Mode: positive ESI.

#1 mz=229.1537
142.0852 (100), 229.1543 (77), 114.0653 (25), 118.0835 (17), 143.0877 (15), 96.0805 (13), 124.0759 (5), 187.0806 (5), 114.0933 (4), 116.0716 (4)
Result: [M]+ of C11H21N2O3; best candidate, uncertain: Tmap, CC(C(=O)N1CCCC1C(=O)[O-])[N+](C)(C)C. A better scan would help confirm this. RT 0.3 min.
Annotated peaks: 229.1543 C11H21N2O3+ (precursor) | 142.0852 C7H12NO2+ | 124.0759 C7H10NO+ | 96.0805 C6H10N+
Chance of each structure for C11H20N2O3 [M]+: Tmap, CC(C(=O)N1CCCC1C(=O)[O-])[N+](C)(C)C (63%) | not listed (37%)

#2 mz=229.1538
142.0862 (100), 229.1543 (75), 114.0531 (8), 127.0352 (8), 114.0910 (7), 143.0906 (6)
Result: [M]+ of C11H21N2O3; best candidate, uncertain: Tmap, CC(C(=O)N1CCCC1C(=O)[O-])[N+](C)(C)C. RT 0.3 min.
Annotated peaks: 229.1543 C11H21N2O3+ (precursor) | 142.0862 C7H12NO2+ | 114.0910 C6H12NO+ | 114.0531 C5H8NO2+
Chance of each structure: Tmap, CC(C(=O)N1CCCC1C(=O)[O-])[N+](C)(C)C as [M]+ (68%) | C[N+](C)(C)CCC(=O)N1CCCC1C(=O)O as [M]+ (in silico) (3%) | not listed (29%)

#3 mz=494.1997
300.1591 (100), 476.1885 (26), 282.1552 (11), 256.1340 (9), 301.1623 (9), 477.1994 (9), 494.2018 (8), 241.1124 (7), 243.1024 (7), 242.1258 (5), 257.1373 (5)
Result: Ion C24H32NO10+, likely [M+H]+ of C24H31NO10; structure open. RT 0.9 min.
Annotated peaks: 494.2018 C24H32NO10+ (precursor) | 476.1885 C24H30NO9+ | 300.1591 C18H22NO3+ | 282.1552 C11H24NO7+ | 256.1340 C16H18NO2+ | 243.1024 C15H15O3+

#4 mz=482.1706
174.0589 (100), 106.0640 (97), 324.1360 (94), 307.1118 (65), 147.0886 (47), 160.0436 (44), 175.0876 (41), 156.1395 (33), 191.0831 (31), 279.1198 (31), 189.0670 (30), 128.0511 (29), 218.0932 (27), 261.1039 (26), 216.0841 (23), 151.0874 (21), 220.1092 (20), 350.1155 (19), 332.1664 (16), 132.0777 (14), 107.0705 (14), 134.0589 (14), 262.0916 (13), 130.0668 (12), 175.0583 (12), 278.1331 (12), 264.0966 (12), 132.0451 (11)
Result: Ion C20H28N5O7S+, likely [M+H]+ of C20H27N5O7S; structure open. RT 2.8 min.
Annotated peaks: 307.1118 C15H19N2O3S+ | 264.0966 C12H14N3O4+ | 174.0589 C7H12NO2S+ | 160.0436 C6H10NO2S+ | 156.1395 C9H18NO+ | 151.0874 C8H11N2O+ | 134.0589 C8H8NO+ | 132.0451 C8H6NO+ | 130.0668 C6H12NS+ | 128.0511 C6H10NS+ | 107.0705 C4H11O3+ | 106.0640 C7H8N+

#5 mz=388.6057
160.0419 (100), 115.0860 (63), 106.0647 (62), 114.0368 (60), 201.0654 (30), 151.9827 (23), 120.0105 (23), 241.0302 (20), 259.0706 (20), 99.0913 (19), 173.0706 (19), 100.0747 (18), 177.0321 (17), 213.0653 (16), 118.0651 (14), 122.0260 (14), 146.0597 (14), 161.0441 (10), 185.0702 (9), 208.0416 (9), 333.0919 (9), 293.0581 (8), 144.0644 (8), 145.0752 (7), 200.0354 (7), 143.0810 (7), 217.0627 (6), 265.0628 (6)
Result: Fragments with one fitting formula: 115.0860 C5H11N2O+, 99.0913 C5H11N2+. No confident formula. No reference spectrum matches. RT 2.8 min.

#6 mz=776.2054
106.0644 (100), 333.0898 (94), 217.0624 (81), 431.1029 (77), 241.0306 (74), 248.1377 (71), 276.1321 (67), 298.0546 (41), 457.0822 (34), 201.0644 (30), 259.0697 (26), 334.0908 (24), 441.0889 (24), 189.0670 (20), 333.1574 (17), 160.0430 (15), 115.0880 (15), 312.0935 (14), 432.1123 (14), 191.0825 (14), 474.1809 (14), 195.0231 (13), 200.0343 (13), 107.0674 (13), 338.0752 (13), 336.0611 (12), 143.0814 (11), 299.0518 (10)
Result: Fragments with one fitting formula: 115.0880 C5H11N2O+. No confident formula. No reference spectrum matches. RT 2.8 min.

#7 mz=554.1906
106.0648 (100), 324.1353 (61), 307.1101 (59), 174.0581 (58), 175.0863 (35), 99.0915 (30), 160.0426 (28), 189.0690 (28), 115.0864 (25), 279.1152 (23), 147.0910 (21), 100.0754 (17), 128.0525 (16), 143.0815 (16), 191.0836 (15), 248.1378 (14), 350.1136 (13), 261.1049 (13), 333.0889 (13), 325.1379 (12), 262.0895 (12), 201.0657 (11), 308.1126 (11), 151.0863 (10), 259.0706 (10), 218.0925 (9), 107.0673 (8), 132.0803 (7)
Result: Fragments with one fitting formula: 115.0864 C5H11N2O+, 99.0915 C5H11N2+. No confident formula. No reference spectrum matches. RT 2.9 min.

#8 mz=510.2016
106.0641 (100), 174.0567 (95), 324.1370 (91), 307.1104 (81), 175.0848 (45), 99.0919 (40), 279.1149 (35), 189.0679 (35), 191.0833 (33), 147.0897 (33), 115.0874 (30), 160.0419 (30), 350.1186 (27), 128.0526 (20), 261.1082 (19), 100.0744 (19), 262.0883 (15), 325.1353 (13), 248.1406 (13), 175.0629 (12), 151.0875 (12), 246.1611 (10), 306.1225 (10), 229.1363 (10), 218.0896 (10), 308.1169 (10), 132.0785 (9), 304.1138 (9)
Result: Reads as calcium adduct ion (CaC18H38N4O8S+). RT 2.9 min.

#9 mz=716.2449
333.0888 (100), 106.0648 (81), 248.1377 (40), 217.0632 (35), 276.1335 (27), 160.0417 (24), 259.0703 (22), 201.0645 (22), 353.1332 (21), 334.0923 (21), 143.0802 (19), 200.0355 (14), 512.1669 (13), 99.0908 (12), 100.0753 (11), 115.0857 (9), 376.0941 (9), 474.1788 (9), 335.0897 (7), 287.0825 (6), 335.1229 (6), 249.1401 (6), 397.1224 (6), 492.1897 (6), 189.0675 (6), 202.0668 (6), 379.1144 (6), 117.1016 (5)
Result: Fragments with one fitting formula: 117.1016 C5H13N2O+, 115.0857 C5H11N2O+, 99.0908 C5H11N2+. No confident formula. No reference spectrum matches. RT 2.9 min.

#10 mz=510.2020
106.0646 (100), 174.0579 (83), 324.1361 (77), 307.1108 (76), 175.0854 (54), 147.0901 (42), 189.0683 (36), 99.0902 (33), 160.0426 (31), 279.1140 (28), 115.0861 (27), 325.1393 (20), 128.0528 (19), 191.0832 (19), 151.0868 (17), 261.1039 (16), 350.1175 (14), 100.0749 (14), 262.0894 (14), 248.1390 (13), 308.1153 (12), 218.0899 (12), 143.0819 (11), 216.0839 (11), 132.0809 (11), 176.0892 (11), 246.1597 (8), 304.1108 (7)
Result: Reads as calcium adduct ion (CaC18H38N4O8S+). RT 2.9 min.

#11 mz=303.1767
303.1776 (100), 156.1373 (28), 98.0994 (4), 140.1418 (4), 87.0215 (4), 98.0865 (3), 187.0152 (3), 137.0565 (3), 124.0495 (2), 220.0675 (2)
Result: Best ion formula, uncertain: C14H24N4NaO2+. A better scan would help confirm this. RT 3.0 min.
Annotated peaks: 303.1776 C14H24N4NaO2+ (precursor) | 156.1373 C9H18NO+ | 140.1418 C9H18N+ | 137.0565 C6H10NaO2+

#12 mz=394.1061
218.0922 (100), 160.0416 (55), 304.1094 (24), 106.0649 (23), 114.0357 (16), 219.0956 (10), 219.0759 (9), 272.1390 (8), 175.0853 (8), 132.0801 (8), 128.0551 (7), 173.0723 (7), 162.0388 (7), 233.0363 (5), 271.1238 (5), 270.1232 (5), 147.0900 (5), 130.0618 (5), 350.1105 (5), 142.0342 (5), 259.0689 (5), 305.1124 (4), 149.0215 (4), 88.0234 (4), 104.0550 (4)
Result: Ion C17H20N3O6S+, likely [M+H]+ of C17H19N3O6S; structure open. Likely class: Carboxylic acids and derivatives. RT 3.1 min.
Annotated peaks: 304.1094 C15H18N3O2S+ | 272.1390 C15H18N3O2+ | 259.0689 C13H11N2O4+ | 219.0759 C11H11N2O3+ | 218.0922 C11H12N3O2+ | 175.0853 C10H11N2O+ | 162.0388 C5H8NO5+ | 160.0416 C6H10NO2S+ | 147.0900 C9H11N2+ | 142.0342 C2H8NO6+ | 132.0801 C9H10N+ | 130.0618 C4H8N3O2+ | 114.0357 C5H8NS+ | 106.0649 C7H8N+

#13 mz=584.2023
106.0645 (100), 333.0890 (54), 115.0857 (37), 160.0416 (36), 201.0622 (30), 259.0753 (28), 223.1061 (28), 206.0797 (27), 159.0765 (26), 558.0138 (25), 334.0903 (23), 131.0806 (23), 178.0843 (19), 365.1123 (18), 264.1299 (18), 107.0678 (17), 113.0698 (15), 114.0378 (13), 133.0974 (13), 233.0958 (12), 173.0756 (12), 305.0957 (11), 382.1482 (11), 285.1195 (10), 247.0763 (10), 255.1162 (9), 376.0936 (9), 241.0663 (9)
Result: Fragments with one fitting formula: 115.0857 C5H11N2O+. No confident formula. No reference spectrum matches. RT 3.2 min.

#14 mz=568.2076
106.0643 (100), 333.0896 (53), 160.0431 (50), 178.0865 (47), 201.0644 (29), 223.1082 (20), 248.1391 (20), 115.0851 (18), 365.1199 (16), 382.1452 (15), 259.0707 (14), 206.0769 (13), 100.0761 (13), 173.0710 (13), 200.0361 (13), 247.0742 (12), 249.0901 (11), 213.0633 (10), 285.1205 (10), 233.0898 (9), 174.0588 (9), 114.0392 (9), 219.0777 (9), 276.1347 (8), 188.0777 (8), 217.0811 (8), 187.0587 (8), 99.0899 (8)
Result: Best ion formula, uncertain: C24H34N5O9S+. RT 3.3 min.
Annotated peaks: 206.0769 C6H12N3O5+ | 200.0361 C8H10NO3S+ | 188.0777 C5H10N5O3+ | 178.0865 C10H12NO2+ | 174.0588 C7H12NO2S+ | 173.0710 C10H9N2O+ | 160.0431 C6H10NO2S+ | 106.0643 C7H8N+ | 100.0761 C5H10NO+ | 99.0899 C5H11N2+

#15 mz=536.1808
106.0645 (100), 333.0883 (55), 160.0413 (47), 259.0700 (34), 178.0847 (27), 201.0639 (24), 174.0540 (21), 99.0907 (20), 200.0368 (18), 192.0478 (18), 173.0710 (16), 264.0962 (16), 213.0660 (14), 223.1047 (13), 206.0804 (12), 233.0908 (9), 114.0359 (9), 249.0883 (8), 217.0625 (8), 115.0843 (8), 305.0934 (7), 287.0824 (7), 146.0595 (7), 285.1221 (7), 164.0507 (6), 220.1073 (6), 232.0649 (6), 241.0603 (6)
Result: Ion C23H30N5O8S+, likely [M+H]+ of C23H29N5O8S; structure open. RT 3.4 min.
Annotated peaks: 264.0962 C12H14N3O4+ | 233.0908 C12H13N2O3+ | 220.1073 C11H14N3O2+ | 206.0804 C11H12NO3+ | 200.0368 C8H10NO3S+ | 178.0847 C10H12NO2+ | 174.0540 C10H8NO2+ | 173.0710 C10H9N2O+ | 160.0413 C6H10NO2S+ | 146.0595 C9H8NO+ | 114.0359 C5H8NS+ | 106.0645 C7H8N+ | 99.0907 C5H11N2+
Chance of each structure for C23H29N5O8S [M+H]+: CCN1CCN(C(=O)NC(C(=O)NC(C(=O)O)C2NC(C(=O)O)C(C)(C)S2)c2ccccc2)C(=O)C1=O (43%) | CCN(CCNC(=O)NC(C(=O)NC1C(=O)N2C1SC(C)(C)C2C(=O)O)c1ccccc1)C(=O)C(=O)O (22%) | not listed (35%)

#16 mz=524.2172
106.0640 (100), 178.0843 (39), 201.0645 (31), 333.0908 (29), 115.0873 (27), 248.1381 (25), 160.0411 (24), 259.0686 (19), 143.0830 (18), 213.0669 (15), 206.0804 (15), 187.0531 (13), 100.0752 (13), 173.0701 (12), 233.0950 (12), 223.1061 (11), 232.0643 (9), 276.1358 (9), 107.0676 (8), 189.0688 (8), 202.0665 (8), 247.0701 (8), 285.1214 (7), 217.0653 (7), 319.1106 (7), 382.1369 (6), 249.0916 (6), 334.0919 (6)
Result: Best ion formula, uncertain: C23H34N5O7S+. RT 3.4 min.
Annotated peaks: 248.1381 C13H18N3O2+ | 223.1061 C11H15N2O3+ | 206.0804 C11H12NO3+ | 173.0701 C10H9N2O+ | 160.0411 C6H10NO2S+ | 115.0873 C5H11N2O+ | 106.0640 C7H8N+ | 100.0752 C5H10NO+

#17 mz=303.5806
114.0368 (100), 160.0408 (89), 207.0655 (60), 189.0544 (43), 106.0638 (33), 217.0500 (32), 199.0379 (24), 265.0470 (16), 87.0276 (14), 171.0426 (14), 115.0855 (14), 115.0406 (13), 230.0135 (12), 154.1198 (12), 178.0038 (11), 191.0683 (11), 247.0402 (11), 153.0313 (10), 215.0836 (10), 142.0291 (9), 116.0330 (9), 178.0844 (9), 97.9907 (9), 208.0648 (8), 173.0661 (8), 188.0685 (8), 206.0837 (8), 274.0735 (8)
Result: No confident formula. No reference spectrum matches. RT 3.4 min.

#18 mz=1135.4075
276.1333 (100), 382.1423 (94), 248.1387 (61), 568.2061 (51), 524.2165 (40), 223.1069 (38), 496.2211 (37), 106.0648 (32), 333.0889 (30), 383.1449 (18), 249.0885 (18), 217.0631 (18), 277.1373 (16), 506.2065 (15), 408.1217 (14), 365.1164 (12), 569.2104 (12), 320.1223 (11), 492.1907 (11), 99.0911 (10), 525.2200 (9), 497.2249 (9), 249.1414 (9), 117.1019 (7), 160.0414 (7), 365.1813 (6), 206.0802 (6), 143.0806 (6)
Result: Best ion formula, uncertain: C48H67N10O18S2+. RT 3.4 min.
Annotated peaks: 160.0414 C6H10NO2S+ | 143.0806 C6H11N2O2+ | 117.1019 C5H13N2O+ | 106.0648 C7H8N+ | 99.0911 C5H11N2+

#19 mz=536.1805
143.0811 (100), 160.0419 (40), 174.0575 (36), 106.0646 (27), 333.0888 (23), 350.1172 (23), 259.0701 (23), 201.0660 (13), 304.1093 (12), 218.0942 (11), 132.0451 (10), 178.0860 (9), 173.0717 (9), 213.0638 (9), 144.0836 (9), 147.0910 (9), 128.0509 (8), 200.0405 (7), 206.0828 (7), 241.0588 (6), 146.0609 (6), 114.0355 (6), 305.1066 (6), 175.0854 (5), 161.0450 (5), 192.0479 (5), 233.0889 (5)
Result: Tentatively CCN1CCN(C(=O)NC(C(=O)NC(C(=O)O)C2NC(C(=O)O)C(C)(C)S2)c2ccccc2)C(=O)C1=O or a related isomer (C23H29N5O8S, [M+H]+). Likely class: Carboxylic acids and derivatives. RT 3.4 min.
Annotated peaks: 178.0860 C10H12NO2+ | 175.0854 C10H11N2O+ | 174.0575 C7H12NO2S+ | 160.0419 C6H10NO2S+ | 147.0910 C9H11N2+ | 146.0609 C9H8NO+ | 143.0811 C6H11N2O2+ | 132.0451 C8H6NO+ | 114.0355 C5H8NS+ | 106.0646 C7H8N+
Chance of each structure for C23H29N5O8S [M+H]+: CCN1CCN(C(=O)NC(C(=O)NC(C(=O)O)C2NC(C(=O)O)C(C)(C)S2)c2ccccc2)C(=O)C1=O (66%) | not listed (34%)

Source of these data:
Sample origin: Homo sapiens
Mass spectrometer: maXis
Study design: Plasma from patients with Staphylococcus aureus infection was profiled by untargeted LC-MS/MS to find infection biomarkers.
Material: plasma
Project: S aureus infection biomarkers
Keywords: GNPS, Metabolomics, plasma, human
